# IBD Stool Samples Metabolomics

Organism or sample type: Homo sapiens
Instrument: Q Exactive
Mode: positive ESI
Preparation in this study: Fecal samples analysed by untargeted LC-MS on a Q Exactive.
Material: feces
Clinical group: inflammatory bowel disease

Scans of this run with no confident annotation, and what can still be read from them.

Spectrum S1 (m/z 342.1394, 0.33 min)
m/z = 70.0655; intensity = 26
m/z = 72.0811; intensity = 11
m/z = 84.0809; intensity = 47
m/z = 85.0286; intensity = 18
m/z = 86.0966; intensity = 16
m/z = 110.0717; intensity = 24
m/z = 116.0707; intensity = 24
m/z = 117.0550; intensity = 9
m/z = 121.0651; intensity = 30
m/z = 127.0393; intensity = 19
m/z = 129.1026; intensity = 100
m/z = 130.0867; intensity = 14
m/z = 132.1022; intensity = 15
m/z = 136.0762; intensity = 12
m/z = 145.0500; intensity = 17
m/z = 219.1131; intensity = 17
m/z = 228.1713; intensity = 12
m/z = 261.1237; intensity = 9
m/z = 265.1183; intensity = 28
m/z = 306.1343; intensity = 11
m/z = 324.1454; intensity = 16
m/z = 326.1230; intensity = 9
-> Ion formula C12H24NO10+; adduct and structure open. A better scan would help confirm this. Confidence 0.91.
Assigned peaks: 145.0500 C6H9O4+; 127.0393 C6H7O3+; 121.0651 C8H9O+; 117.0550 C5H9O3+; 85.0286 C4H5O2+

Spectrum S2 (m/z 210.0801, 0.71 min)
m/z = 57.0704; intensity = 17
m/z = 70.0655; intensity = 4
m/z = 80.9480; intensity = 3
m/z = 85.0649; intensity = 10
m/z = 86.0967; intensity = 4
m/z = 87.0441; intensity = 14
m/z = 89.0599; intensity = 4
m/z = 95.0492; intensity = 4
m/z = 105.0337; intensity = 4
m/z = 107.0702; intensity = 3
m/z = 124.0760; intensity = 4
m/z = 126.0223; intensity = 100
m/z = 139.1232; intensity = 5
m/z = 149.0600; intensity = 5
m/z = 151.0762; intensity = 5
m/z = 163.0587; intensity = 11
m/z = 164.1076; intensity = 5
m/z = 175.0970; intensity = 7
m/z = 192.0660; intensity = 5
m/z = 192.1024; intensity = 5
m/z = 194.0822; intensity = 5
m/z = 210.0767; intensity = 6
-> Likely formula C7H15NO4S ([M+H]+, ion C7H16NO4S+). Confidence 0.77.
Assigned peaks: 126.0223 C2H8NO3S+; 105.0337 C7H5O+; 89.0599 C4H9O2+; 87.0441 C4H7O2+; 85.0649 C5H9O+; 57.0704 C4H9+

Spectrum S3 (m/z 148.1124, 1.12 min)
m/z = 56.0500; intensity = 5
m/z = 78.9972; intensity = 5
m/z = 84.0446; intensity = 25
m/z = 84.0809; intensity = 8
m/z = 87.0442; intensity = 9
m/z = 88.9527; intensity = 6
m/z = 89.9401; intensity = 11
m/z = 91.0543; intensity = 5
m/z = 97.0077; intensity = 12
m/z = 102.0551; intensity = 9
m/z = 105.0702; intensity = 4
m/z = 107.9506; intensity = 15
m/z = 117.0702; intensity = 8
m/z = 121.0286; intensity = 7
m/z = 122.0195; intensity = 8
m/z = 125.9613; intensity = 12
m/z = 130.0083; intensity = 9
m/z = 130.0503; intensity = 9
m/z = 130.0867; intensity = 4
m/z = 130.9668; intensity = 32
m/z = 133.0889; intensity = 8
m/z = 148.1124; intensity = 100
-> Best ion formula, uncertain: C10H14N+. May be an in-source fragment.

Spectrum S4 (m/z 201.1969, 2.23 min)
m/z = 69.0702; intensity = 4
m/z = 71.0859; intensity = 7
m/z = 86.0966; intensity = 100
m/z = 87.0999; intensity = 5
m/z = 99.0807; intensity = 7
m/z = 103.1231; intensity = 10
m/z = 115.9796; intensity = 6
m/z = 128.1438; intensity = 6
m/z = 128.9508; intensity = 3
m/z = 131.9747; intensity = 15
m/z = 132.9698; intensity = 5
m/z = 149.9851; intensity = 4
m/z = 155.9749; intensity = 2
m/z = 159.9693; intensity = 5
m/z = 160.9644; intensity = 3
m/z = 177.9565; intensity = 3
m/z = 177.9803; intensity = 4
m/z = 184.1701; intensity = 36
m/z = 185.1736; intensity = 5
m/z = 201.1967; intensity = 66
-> [M+H]+ of C11H24N2O; a weak lead is N-(5-aminopentyl)hexanamide, CCCCCC(=O)NCCCCCN or something close to it. This structure is predicted, not taken from a compound database. Likely class: Carboximidic acids and derivatives. Confidence 0.54.
Possible structures for C11H24N2O [M+H]+ (probability): N-(5-aminopentyl)hexanamide, CCCCCC(=O)NCCCCCN (in silico) 0.54; something else 0.46
Assigned peaks: 201.1967 C11H25N2O+ (precursor); 184.1701 C11H22NO+; 128.1438 C8H18N+; 103.1231 C5H15N2+; 99.0807 C6H11O+; 86.0966 C5H12N+; 71.0859 C5H11+; 69.0702 C5H9+

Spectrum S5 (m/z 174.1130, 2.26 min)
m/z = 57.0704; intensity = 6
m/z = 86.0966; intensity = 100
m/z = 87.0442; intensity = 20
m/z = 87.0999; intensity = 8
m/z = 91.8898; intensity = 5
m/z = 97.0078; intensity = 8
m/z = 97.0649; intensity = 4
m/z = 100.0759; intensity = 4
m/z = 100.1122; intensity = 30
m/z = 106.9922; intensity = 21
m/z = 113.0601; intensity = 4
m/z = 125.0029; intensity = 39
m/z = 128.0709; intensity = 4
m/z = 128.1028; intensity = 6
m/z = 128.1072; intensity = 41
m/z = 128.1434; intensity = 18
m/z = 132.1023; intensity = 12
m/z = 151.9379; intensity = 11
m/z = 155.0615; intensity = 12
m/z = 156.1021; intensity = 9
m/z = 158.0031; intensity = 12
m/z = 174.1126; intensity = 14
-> Likely formula C8H15NO3 ([M+H]+, ion C8H16NO3+). Likely class: Carboxylic acids and derivatives. Confidence 0.71.
Possible structures for C8H15NO3 [M+H]+ (probability): N-acetyl-l-leucine, CC(=O)NC(CC(C)C)C(=O)O 0.26; N-Acetyl-allo-isoleucine, CCC(C)C(NC(C)=O)C(=O)O 0.07; N-acetyl-d-norleucine, CCCCC(NC(C)=O)C(=O)O 0.07; something else 0.60
Assigned peaks: 174.1126 C8H16NO3+ (precursor); 156.1021 C8H14NO2+; 132.1023 C6H14NO2+; 128.1072 C7H14NO+; 128.0709 C6H10NO2+; 100.1122 C6H14N+; 97.0649 C6H9O+; 87.0442 C4H7O2+; 86.0966 C5H12N+; 57.0704 C4H9+

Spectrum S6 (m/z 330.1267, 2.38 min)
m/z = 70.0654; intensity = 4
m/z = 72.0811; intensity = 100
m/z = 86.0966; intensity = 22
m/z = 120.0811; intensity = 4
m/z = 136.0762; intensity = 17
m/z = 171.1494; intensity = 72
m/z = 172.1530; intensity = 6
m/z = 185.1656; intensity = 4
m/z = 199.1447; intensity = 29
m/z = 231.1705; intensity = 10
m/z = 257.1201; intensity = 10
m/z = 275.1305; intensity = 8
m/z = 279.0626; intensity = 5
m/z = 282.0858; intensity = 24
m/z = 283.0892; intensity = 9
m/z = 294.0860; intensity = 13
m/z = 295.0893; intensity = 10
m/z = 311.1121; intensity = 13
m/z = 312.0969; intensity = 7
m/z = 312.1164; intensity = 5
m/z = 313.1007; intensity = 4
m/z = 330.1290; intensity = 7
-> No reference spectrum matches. Tentative formulas, best first: C17H20N3O2S+, score 0.57. Top candidate: [M+H]+ of C17H19N3O2S. If C17H20N3O2S+: peaks explained: 313.1007 C17H17N2O2S+, 136.0762 C8H10NO+, 86.0966 C5H12N+, 72.0811 C4H10N+, 70.0654 C4H8N+.

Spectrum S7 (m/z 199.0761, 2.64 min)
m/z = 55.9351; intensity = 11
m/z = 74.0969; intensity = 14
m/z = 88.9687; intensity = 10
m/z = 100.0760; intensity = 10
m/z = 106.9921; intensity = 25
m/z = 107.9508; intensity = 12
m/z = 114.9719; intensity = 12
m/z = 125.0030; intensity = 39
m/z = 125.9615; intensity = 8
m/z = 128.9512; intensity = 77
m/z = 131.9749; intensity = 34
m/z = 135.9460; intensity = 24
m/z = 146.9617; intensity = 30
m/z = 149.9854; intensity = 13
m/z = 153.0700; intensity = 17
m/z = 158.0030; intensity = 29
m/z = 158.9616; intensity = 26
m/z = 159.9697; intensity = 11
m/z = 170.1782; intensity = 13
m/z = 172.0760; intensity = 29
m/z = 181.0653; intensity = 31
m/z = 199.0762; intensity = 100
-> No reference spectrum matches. Formula: undetermined. Neutral losses: H2O to 181.0653, CH2O2 to 153.0700. By mass alone: 74.0969 C4H12N+.

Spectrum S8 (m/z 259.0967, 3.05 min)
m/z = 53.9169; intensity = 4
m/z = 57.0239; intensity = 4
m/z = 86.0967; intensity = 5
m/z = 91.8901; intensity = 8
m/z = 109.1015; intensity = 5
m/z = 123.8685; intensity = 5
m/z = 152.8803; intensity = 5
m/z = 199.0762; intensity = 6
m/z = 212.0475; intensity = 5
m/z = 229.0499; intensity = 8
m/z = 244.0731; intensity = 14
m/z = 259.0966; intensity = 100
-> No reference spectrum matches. Formula: undetermined. Neutral losses: C2H4O2 to 199.0762. By mass alone: 86.0967 C5H12N+. Often a marker: 86.0967 (leucine or isoleucine immonium); isomers are possible.

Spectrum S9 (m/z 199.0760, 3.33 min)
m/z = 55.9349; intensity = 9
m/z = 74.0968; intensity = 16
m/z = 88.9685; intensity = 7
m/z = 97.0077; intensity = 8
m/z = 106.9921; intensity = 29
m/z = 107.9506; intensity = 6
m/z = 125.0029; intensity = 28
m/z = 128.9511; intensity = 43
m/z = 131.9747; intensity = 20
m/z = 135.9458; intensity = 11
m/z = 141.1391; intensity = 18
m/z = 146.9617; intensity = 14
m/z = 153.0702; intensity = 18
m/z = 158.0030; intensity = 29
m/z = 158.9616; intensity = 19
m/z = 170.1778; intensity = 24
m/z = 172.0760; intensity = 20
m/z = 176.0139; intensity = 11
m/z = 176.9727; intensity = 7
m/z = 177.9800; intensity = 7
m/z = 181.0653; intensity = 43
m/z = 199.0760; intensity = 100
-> Best ion formula, uncertain: C13H11O2+. This spectrum alone may not be enough to confirm it. Some main peaks are unassigned, so the spectrum may be mixed.

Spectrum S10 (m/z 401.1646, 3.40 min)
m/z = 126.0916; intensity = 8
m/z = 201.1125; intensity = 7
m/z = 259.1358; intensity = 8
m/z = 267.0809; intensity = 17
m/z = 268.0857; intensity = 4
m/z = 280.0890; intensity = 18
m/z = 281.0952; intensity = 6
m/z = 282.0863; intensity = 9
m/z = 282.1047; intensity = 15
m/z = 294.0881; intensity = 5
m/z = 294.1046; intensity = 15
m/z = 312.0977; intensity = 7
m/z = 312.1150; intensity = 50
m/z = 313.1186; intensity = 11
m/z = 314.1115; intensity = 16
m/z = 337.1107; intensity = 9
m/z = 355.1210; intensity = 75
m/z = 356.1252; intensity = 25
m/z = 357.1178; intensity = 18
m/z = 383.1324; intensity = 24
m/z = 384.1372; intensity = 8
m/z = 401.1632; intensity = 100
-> Likely formula C22H25ClN2O3 ([M+H]+, ion C22H26ClN2O3+). Confidence 0.74.
Possible structures for C22H25ClN2O3 [M+H]+ (probability): CCOC(=O)N1CCC(C2(O)c3ccc(Cl)cc3CCc3cccnc32)CC1 0.29; CCOC(=O)N1CCC(C2c3ccc(Cl)cc3C(O)Cc3cccnc32)CC1 0.09; CCOC(=O)N1CCC(O)(C2c3ccc(Cl)cc3CCc3cccnc32)CC1 0.08; something else 0.54
Assigned peaks: 401.1632 C22H26ClN2O3+ (precursor); 355.1210 C20H20ClN2O2+; 337.1107 C20H18ClN2O+; 312.1150 C19H19ClNO+; 294.1046 C19H17ClN+; 282.1047 C18H17ClN+; 280.0890 C18H15ClN+; 267.0809 C17H14ClN+•; 259.1358 C19H17N+•; 126.0916 C7H12NO+

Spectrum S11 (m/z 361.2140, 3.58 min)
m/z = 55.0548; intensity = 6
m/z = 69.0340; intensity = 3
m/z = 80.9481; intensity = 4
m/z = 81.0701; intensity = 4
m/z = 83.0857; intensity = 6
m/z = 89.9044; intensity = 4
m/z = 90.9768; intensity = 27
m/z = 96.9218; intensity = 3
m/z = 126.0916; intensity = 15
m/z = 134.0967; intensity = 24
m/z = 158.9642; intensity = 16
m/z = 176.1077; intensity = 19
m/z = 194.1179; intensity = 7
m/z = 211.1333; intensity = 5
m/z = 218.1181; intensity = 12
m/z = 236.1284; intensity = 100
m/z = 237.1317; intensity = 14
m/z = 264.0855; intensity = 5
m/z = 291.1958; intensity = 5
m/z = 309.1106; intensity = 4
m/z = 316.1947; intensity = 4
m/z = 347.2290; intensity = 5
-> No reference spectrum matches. Formula: undetermined. By mass alone: 134.0967 C9H12N+, 126.0916 C7H12NO+, 83.0857 C6H11+, 55.0548 C4H7+.

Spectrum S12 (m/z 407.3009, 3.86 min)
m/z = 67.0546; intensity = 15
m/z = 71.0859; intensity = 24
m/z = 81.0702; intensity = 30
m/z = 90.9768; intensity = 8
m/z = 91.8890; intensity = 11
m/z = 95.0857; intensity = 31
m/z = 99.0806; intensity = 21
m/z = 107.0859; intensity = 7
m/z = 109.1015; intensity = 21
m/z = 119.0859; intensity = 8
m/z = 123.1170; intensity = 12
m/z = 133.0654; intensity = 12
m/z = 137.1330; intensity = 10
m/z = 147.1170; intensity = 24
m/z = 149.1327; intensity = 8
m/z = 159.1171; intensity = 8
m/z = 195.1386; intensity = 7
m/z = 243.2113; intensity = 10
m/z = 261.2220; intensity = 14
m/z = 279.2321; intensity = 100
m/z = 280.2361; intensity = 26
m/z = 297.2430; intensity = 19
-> Likely formula C21H42O7 ([M+H]+, ion C21H43O7+). Confidence 0.74.
Assigned peaks: 297.2430 C18H33O3+; 279.2321 C18H31O2+; 261.2220 C18H29O+; 243.2113 C18H27+; 195.1386 C12H19O2+; 159.1171 C12H15+; 149.1327 C11H17+; 147.1170 C11H15+; 137.1330 C10H17+; 133.0654 C9H9O+; 123.1170 C9H15+; 119.0859 C9H11+; 109.1015 C8H13+; 107.0859 C8H11+; 99.0806 C6H11O+; 95.0857 C7H11+; 81.0702 C6H9+; 71.0859 C5H11+; 67.0546 C5H7+

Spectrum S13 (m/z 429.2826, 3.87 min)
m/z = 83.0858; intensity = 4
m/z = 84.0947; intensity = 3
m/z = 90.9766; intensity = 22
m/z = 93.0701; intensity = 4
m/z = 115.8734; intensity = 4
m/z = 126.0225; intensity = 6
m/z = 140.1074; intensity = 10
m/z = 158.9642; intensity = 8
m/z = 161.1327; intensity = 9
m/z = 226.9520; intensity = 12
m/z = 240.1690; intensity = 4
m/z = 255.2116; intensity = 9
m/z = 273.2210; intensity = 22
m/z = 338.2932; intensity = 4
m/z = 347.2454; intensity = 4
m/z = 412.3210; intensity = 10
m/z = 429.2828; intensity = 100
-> Best ion formula, uncertain: C21H42NaO7+. This ion alone may not settle the call.

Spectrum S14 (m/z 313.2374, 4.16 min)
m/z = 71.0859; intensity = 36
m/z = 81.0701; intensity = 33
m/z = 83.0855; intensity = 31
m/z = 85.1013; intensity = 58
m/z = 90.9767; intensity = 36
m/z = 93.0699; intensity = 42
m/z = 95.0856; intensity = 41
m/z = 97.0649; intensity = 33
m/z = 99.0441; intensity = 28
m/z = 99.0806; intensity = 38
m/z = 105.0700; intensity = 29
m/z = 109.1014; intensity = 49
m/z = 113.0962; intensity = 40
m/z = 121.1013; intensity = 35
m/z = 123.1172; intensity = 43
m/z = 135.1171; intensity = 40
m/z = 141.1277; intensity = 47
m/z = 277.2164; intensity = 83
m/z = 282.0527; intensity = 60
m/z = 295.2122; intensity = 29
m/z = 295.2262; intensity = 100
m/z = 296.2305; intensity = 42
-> Likely formula C18H32O4 ([M+H]+, ion C18H33O4+). Confidence 0.85.
Assigned peaks: 277.2164 C18H29O2+; 141.1277 C9H17O+; 135.1171 C10H15+; 123.1172 C9H15+; 121.1013 C9H13+; 113.0962 C7H13O+; 109.1014 C8H13+; 105.0700 C8H9+; 99.0806 C6H11O+; 99.0441 C5H7O2+; 97.0649 C6H9O+; 95.0856 C7H11+; 93.0699 C7H9+; 85.1013 C6H13+; 83.0855 C6H11+; 81.0701 C6H9+; 71.0859 C5H11+

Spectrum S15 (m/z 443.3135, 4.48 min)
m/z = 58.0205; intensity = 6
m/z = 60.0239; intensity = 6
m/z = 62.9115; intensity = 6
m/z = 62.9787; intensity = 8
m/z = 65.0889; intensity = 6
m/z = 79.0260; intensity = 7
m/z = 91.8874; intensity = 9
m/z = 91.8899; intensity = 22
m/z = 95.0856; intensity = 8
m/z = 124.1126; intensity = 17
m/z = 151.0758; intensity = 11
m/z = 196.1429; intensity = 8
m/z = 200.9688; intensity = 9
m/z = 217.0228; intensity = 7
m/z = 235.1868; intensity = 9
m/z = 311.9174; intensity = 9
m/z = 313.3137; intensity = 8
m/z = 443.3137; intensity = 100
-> Ion formula C26H44NaO4+; adduct and structure open. This ion alone may not settle the call.

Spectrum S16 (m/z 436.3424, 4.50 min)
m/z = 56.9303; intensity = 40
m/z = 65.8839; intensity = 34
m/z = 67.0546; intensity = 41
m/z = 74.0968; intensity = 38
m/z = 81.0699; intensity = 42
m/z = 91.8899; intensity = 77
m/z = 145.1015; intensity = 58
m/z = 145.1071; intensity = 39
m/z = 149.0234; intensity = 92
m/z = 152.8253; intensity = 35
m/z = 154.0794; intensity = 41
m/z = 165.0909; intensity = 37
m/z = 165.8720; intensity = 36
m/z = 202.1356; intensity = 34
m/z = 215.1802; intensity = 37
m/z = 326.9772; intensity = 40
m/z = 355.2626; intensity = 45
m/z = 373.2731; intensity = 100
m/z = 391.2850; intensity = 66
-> Ion formula C26H46NO4+; adduct and structure open.

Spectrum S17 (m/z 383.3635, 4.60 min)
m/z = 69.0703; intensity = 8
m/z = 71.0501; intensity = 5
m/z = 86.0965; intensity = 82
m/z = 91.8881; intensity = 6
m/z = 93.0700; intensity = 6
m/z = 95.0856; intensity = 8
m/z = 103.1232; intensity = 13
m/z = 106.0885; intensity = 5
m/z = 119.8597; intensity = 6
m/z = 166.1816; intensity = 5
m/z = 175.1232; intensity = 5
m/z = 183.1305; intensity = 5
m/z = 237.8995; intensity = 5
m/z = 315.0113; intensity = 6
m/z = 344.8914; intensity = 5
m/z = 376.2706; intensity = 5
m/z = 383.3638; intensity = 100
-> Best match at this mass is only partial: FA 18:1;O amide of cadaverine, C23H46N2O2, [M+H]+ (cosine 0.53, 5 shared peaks). Tentative formulas, best first: C23H47N2O2+, score 0.46. By mass alone: 103.1232 C5H15N2+, 95.0856 C7H11+, 93.0700 C7H9+, 86.0965 C5H12N+, 69.0703 C5H9+. Often a marker: 86.0965 (leucine or isoleucine immonium); isomers are possible.

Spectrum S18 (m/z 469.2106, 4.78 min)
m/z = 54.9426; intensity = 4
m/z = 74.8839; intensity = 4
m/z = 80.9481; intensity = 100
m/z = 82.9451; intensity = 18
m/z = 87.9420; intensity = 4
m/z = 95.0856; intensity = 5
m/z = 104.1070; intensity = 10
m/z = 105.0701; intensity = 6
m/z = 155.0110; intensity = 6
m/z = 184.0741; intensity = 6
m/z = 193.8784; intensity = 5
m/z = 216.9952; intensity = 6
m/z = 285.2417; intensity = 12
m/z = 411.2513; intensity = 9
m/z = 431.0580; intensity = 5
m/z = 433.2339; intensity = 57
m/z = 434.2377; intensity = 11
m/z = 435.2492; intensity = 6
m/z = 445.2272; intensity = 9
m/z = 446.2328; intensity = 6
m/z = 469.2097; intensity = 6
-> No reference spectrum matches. Formula: undetermined. Neutral losses: HCl to 433.2339. By mass alone: 105.0701 C8H9+, 104.1070 C5H14NO+, 95.0856 C7H11+.

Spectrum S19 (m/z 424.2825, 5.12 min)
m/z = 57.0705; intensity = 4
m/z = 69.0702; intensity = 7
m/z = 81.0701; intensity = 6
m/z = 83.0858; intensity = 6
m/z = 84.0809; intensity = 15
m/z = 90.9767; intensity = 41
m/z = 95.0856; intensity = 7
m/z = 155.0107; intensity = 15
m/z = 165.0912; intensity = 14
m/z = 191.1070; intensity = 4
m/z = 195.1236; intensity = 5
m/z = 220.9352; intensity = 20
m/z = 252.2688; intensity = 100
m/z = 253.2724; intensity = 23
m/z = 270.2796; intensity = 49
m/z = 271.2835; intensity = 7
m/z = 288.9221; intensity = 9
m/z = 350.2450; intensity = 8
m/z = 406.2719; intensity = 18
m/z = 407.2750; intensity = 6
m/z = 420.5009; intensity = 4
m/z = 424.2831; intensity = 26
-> Best ion formula, uncertain: C20H43NO6P+. Confidence 0.69.
Assigned peaks: 424.2831 C20H43NO6P+ (precursor); 406.2719 C20H41NO5P+; 350.2450 C17H37NO4P+; 270.2796 C17H36NO+; 252.2688 C17H34N+; 191.1070 C12H15O2+; 165.0912 C10H13O2+; 155.0107 C3H8O5P+; 95.0856 C7H11+; 84.0809 C5H10N+; 83.0858 C6H11+; 81.0701 C6H9+; 69.0702 C5H9+; 57.0705 C4H9+

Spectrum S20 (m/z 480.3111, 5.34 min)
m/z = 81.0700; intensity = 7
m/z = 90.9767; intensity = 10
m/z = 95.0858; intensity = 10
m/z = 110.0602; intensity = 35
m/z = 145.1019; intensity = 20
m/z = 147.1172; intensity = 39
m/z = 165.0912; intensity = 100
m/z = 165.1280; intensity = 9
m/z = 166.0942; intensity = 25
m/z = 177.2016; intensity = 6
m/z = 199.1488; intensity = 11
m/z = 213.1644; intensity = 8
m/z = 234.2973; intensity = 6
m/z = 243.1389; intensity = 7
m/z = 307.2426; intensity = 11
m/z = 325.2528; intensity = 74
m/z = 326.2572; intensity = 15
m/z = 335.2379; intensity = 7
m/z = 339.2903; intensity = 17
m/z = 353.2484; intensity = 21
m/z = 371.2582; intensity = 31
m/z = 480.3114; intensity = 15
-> Likely formula C30H41NO4 ([M+H]+, ion C30H42NO4+). Confidence 0.71.
Possible structures for C30H41NO4 [M+H]+ (probability): CC(CCC(=O)Nc1ccc(O)cc1)C1CCC2C3CCC4CC(=O)CCC4(C)C3CC(=O)C12C (in silico) 0.09; CC(CCC(=O)Nc1ccccc1O)C1CCC2C3CCC4CC(=O)CCC4(C)C3CC(=O)C12C (in silico) 0.06; something else 0.85
Assigned peaks: 480.3114 C30H42NO4+ (precursor); 371.2582 C24H35O3+; 353.2484 C24H33O2+; 335.2379 C24H31O+; 325.2528 C23H33O+; 307.2426 C23H31+; 243.1389 C16H19O2+; 213.1644 C16H21+; 199.1488 C15H19+; 165.1280 C11H17O+; 165.0912 C10H13O2+; 147.1172 C11H15+; 145.1019 C11H13+; 110.0602 C6H8NO+; 95.0858 C7H11+; 81.0700 C6H9+

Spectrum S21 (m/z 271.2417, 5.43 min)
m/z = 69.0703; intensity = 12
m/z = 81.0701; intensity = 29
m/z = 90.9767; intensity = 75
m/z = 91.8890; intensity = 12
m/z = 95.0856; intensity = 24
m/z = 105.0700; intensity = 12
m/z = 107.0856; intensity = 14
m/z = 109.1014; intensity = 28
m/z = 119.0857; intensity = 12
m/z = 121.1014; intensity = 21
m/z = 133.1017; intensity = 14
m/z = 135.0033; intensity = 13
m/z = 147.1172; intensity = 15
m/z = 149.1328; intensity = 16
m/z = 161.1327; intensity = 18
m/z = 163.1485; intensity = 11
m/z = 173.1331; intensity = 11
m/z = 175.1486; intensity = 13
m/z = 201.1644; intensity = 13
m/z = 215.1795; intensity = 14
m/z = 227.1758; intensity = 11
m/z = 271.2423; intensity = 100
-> Best ion formula, uncertain: C20H31+. Confidence 0.80.
Assigned peaks: 271.2423 C20H31+ (precursor); 215.1795 C16H23+; 201.1644 C15H21+; 175.1486 C13H19+; 173.1331 C13H17+; 163.1485 C12H19+; 161.1327 C12H17+; 149.1328 C11H17+; 147.1172 C11H15+; 133.1017 C10H13+; 121.1014 C9H13+; 119.0857 C9H11+; 109.1014 C8H13+; 107.0856 C8H11+; 105.0700 C8H9+; 95.0856 C7H11+; 81.0701 C6H9+; 69.0703 C5H9+

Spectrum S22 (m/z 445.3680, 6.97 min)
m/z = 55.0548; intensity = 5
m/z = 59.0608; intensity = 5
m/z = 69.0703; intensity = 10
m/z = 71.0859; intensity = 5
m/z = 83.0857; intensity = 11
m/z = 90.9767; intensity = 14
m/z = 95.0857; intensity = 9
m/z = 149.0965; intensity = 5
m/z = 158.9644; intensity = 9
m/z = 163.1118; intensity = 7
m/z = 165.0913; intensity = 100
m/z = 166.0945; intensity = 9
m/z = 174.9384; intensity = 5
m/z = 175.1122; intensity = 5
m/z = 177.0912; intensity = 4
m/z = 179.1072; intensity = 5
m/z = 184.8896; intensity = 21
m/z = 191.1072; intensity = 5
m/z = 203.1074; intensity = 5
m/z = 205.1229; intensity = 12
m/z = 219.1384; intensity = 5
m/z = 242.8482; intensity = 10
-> Likely formula C29H48O3 ([M+H]+, ion C29H49O3+). Confidence 0.79.
Possible structures for C29H48O3 [M+H]+ (probability): Cc1c(C)c2c(c(C)c1O)CC(=O)C(C)(CCCC(C)CCCC(C)CCCC(C)C)O2 0.10; something else 0.90
Assigned peaks: 219.1384 C14H19O2+; 205.1229 C13H17O2+; 203.1074 C13H15O2+; 191.1072 C12H15O2+; 179.1072 C11H15O2+; 177.0912 C11H13O2+; 175.1122 C12H15O+; 165.0913 C10H13O2+; 163.1118 C11H15O+; 149.0965 C10H13O+; 95.0857 C7H11+; 83.0857 C6H11+; 71.0859 C5H11+; 69.0703 C5H9+; 55.0548 C4H7+
